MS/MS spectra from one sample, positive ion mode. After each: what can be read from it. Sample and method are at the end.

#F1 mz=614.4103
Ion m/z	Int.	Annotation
57.071	49	C4H9+
59.050	111	C3H7O+
71.086	48	C5H11+
87.045	999	C4H7O2+
88.048	43
89.061	163	C4H9O2+
Identity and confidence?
Tentative composition C29H60NO12+. Estimated probability 0.52. Elutes at 13.5 min.

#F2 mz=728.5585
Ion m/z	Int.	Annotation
57.035	98	C3H5O+
57.071	223	C4H9+
67.055	180	C5H7+
69.071	207	C5H9+
71.087	262	C5H11+
81.071	230	C6H9+
83.086	262	C6H11+
85.102	162	C6H13+
89.061	272
95.086	217	C7H11+
97.102	175	C7H13+
109.102	158	C8H13+
111.117	93	C8H15+
121.102	171	C9H13+
135.117	127	C10H15+
339.290	999	C21H39O3+
340.293	227
390.277	152	C20H41NO4P+
Annotation?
Probably PE O-36:3, C41H78NO7P, as [M+H]+. Estimated probability 0.88. Elutes at 13.6 min.

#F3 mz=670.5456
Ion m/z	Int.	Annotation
57.071	445	C4H9+
59.050	144
69.071	34
71.087	432	C5H11+
73.066	113	C4H9O+
83.087	70	C6H11+
85.065	33
85.102	404	C6H13+
87.045	182	C4H7O2+
89.061	999
97.102	45	C7H13+
99.118	44	C7H15+
111.118	40	C8H15+
111.995	34
117.092	74	C6H13O2+
133.087	166
177.113	61
635.982	33
Identity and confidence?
Ion C35H76NO10+, likely [M+NH4]+ of C35H72O10; structure open. Class: Organooxygen compounds. Estimated probability 0.96. Elutes at 13.7 min.
Ranked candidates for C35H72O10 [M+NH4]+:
  CCCCCCCCCCCCOCC(C)OCC(C)OCC(C)OCC(C)OCC(C)OCCOCCOCCOCCO: 0.07
  CCCCCCCCCCCCOCCOCCOCCOCCOCCOCCOCCOCCOCCOCCCCC: 0.07
  CCCCCCCCCCCCOCCOCCOCCOCCOC(C)COC(C)COC(C)COC(C)COC(C)CO: 0.05
  CCCCCCCCCCCCOCCOCCOCCOCCOCCOCCOCCOCCOCCOCC(C)CC: 0.05
  not listed: 0.76

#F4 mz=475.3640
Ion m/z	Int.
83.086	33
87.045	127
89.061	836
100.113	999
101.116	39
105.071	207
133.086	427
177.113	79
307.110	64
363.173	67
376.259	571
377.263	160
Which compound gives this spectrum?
Fragments with one fitting formula: 133.086 C6H13O3+, 105.071 C8H9+, 100.113 C6H14N+, 89.061 C4H9O2+, 87.045 C4H7O2+. Often a marker: 133.086 (polyethylene glycol unit), 89.061 (polyethylene glycol unit); isomers are possible. Elutes at 13.7 min.

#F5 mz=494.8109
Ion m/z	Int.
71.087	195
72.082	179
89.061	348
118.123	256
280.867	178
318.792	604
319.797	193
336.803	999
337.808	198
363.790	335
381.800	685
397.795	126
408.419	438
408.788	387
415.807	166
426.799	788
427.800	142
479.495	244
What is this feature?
Likely inorganic or metal-containing ion. Estimated probability 0.80. Elutes at 13.7 min.

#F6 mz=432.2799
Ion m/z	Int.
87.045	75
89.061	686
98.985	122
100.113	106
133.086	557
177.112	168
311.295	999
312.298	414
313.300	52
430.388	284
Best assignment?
The ion is C18H42NO10+. Elutes at 13.7 min.

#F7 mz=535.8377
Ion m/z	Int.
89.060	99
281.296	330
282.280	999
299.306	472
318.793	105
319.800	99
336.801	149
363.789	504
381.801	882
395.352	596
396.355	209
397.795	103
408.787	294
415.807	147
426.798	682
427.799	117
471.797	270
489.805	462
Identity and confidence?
Likely inorganic or metal-containing ion. Estimated probability 0.80. Elutes at 13.8 min.

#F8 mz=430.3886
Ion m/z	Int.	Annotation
87.045	68	C4H7O2+
89.061	378
98.985	94
100.113	90	C6H14N+
133.087	257
177.112	50
311.295	999	C20H39O2+
312.298	215
313.302	34
430.389	146	C25H52NO4+ precursor
What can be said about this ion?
Tentatively bis(2-hydroxyethyl)-methyl-(2-octadecanoyloxyethyl)azanium, CCCCCCCCCCCCCCCCCC(=O)OCC[N+](C)(CCO)CCO or a related isomer (C25H52NO4, [M]+). Estimated probability 0.57. Elutes at 13.8 min.
Ranked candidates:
  bis(2-hydroxyethyl)-methyl-(2-octadecanoyloxyethyl)azanium, CCCCCCCCCCCCCCCCCC(=O)OCC[N+](C)(CCO)CCO as [M]+: 0.57
  2-(2-prop-2-enoxyethoxy)ethyl octadecanoate, C=CCOCCOCCOC(=O)CCCCCCCCCCCCCCCCC as [M+NH4]+: 0.04
  2-[2-[2-(methylamino)ethoxy]ethoxy]ethyl octadecanoate, CCCCCCCCCCCCCCCCCC(=O)OCCOCCOCCNC as [M+H]+: 0.03
  not listed: 0.36

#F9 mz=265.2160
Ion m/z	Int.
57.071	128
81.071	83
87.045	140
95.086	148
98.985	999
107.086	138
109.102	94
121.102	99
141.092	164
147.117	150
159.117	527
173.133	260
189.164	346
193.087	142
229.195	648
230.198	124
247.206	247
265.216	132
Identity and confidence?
The ion is C17H29O2+. Elutes at 13.8 min.

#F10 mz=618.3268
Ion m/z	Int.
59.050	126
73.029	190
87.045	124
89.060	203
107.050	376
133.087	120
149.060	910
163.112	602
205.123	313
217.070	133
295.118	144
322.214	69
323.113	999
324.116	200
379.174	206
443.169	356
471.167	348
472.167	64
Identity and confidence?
Fragments with one fitting formula: 133.087 C6H13O3+, 107.050 C7H7O+, 89.060 C4H9O2+, 87.045 C4H7O2+, 73.029 C3H5O2+. Often a marker: 89.060 (polyethylene glycol unit); isomers are possible. Elutes at 14.0 min.

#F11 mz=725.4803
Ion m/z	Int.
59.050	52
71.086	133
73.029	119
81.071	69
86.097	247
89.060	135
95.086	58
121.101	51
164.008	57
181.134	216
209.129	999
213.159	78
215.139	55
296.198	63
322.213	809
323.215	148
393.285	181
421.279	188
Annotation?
Fragments with one fitting formula: 121.101 C9H13+, 95.086 C7H11+, 89.060 C4H9O2+, 86.097 C5H12N+, 81.071 C6H9+, 73.029 C3H5O2+, 71.086 C5H11+. Elutes at 14.0 min.

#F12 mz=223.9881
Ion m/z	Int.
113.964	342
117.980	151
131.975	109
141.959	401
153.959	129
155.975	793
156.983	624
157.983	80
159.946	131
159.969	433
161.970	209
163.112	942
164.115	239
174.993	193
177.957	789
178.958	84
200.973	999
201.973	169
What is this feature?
Likely inorganic or metal-containing ion. Estimated probability 0.80. Elutes at 14.0 min.

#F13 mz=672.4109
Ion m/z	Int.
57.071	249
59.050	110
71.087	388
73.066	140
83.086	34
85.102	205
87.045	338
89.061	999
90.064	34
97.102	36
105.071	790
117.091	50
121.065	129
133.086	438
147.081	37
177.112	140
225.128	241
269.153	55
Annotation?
Candidate ion formulas, none certain: C38H58NO9+ (score 0.41, explains 83%). Fragments with one fitting formula: 133.086 C6H13O3+, 121.065 C8H9O+, 105.071 C8H9+, 89.061 C4H9O2+, 87.045 C4H7O2+, 85.102 C6H13+, 73.066 C4H9O+, 71.087 C5H11+. Often a marker: 133.086 (polyethylene glycol unit), 89.061 (polyethylene glycol unit); isomers are possible. Elutes at 14.0 min.

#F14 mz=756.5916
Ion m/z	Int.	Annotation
57.035	162
57.071	418	C4H9+
67.055	143	C5H7+
69.071	134	C5H9+
71.087	628	C5H11+
81.071	221	C6H9+
83.086	145	C6H11+
85.102	441	C6H13+
89.061	256
95.086	160	C7H11+
109.102	121	C8H13+
121.102	145	C9H13+
184.073	204	C5H15NO4P+
259.242	113	C19H31+
276.269	999	C19H34N+
277.274	190
363.289	125	C23H39O3+
367.319	154
Annotation?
Ion C43H83NO7P+, likely [M+H]+ of C43H82NO7P; structure open. Class: Glycerophospholipids. A better scan would help confirm this. Estimated probability 0.89. Elutes at 14.0 min.

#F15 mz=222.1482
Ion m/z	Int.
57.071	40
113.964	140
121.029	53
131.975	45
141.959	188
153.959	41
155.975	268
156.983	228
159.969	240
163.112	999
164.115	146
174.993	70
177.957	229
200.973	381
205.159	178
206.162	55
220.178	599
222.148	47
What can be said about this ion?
The ion is C13H20NO2+. Much of the strong signal is not assigned to this ion. Elutes at 14.1 min.

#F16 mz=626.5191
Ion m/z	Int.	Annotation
57.071	665	C4H9+
59.050	239	C3H7O+
69.071	162	C5H9+
71.087	939	C5H11+
73.066	198	C4H9O+
83.086	176	C6H11+
85.102	771	C6H13+
87.045	199	C4H7O2+
87.081	94	C5H11O+
89.061	999
95.086	88	C7H11+
97.102	190	C7H13+
99.118	98	C7H15+
105.071	226	C8H9+
111.117	77	C8H15+
117.091	226	C6H13O2+
133.086	243
177.112	94
Which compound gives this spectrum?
Ion C33H72NO9+, likely [M+NH4]+ of C33H68O9; structure open. Class: Organooxygen compounds. Estimated probability 0.96. Elutes at 14.1 min.
Ranked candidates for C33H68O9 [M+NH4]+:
  CCCCCCCCCCCCCCCCCOCCOCCOCCOCCOCCOCCOCCOCCO: 0.18
  CCCCCCCCCCCCCCCOCC(C)OCC(C)OCCOCCOCCOCCOCCOCCO: 0.09
  CCCCCCCCCCCCOCC(C)OCC(C)OCC(C)OCC(C)OCC(C)OCCOCCOCCO: 0.06
  not listed: 0.67

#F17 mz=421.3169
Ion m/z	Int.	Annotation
57.071	123
59.050	43	C3H7O+
71.087	208	C5H11+
85.102	140	C6H13+
89.060	59
100.113	64	C6H14N+
149.024	132	C8H5O3+
321.144	49
376.260	999	C21H34N3O3+ (C2H7N lost)
377.262	287
Best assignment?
Tentative composition C23H41N4O3+. Estimated probability 0.51. Elutes at 14.2 min.

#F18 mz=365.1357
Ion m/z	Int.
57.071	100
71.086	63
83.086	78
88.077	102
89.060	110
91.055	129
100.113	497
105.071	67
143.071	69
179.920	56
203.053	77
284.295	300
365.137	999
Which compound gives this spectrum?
The ion is C20H22NaO5+. Another ion of the same compound would help confirm this. Elutes at 14.2 min.

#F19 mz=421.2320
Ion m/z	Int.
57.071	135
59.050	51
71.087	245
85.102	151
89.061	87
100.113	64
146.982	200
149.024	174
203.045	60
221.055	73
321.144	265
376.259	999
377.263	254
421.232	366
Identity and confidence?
Tentative composition C18H39NaO7P+. Elutes at 14.2 min.

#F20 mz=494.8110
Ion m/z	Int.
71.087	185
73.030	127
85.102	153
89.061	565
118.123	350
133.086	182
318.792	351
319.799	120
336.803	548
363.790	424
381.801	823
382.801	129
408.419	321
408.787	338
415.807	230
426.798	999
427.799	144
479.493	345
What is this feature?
Likely inorganic or metal-containing ion. Estimated probability 0.80. Elutes at 14.3 min.

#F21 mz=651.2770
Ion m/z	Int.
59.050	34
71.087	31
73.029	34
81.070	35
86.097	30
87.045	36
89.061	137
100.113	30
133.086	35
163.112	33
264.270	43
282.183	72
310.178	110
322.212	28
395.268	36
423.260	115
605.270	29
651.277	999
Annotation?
Candidate ion formulas, none certain: C31H43N2O13+ (score 0.23, explains 92%). Fragments with one fitting formula: 100.113 C6H14N+, 89.061 C4H9O2+, 87.045 C4H7O2+, 86.097 C5H12N+, 81.070 C6H9+, 73.029 C3H5O2+, 71.087 C5H11+. Often a marker: 89.061 (polyethylene glycol unit), 86.097 (leucine or isoleucine immonium); isomers are possible. Elutes at 14.4 min.

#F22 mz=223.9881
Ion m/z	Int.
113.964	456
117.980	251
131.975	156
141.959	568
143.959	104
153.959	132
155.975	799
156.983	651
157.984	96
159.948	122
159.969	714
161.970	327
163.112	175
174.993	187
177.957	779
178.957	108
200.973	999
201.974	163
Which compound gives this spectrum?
Likely inorganic or metal-containing ion. Estimated probability 0.80. Elutes at 14.4 min.

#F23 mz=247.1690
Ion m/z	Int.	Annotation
57.071	86	C4H9+
120.081	45
193.123	72	C12H17O2+ (C4H6 lost)
219.175	999	C15H23O+ (CO lost)
220.178	172
245.129	31
247.169	379	C16H23O2+ precursor
Which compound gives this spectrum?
Tentative composition C16H23O2+. May be an in-source fragment. Estimated probability 0.68. Elutes at 14.5 min.

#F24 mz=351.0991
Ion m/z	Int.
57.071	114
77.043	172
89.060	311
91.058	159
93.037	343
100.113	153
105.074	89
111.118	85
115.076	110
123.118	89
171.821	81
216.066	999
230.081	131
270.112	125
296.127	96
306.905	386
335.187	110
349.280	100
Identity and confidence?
The ion is C19H20KO4+. A better scan would help confirm this. Much of the strong signal is not assigned to this ion. Elutes at 14.5 min.

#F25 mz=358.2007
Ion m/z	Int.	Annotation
57.071	104	C4H9+
71.086	92	C5H11+
72.082	229	C4H10N+
73.029	73	C3H5O2+
83.086	109	C6H11+
85.102	76	C6H13+
87.045	209	C4H7O2+
89.061	377
90.092	94	C4H12NO+
91.055	999	C7H7+
95.086	205	C7H11+
100.113	229	C6H14N+
109.102	79	C8H13+
133.086	217
143.071	85	C7H11O3+
149.024	663	C8H5O3+
150.027	74
163.075	308	C10H11O2+
What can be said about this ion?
Tentative composition C21H28NO4+. Estimated probability 0.80. Elutes at 14.5 min.

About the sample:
Instrument: Q Exactive
Study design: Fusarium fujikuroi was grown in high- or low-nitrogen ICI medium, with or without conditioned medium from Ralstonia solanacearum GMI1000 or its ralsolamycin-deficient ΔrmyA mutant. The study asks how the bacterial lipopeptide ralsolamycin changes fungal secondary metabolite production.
Run type: blank
Project: Fusarium
